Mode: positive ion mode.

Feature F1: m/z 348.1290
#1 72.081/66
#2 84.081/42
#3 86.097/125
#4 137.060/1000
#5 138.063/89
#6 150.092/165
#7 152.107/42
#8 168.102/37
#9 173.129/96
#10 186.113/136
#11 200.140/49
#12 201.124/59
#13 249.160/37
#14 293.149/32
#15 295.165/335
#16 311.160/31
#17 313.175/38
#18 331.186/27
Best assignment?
Best ion formula, uncertain: C14H22NO9+. Retention 0.6 min.
Peak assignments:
137.060 = C8H9O2+
150.092 = C9H12NO+
152.107 = C9H14NO+
186.113 = C9H16NO3+

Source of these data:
Sample origin: Mus musculus
Instrument: QExactive
Study design: Male DBA/2J mice were treated chronically with paroxetine, an SSRI antidepressant, or vehicle for two weeks. Fecal pellets were collected after 1 and 2 weeks to test how the drug changes the fecal metabolome, especially bile acids.
Preparation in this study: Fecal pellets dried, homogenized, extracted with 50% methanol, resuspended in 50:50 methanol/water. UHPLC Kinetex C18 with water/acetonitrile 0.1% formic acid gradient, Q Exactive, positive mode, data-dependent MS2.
Material: feces
Strain: DBA/2J
Time: 1 week
Data set: Mouse Paroxetine administration
Tags: fecal metabolome, paroxetine, mouse
Accession: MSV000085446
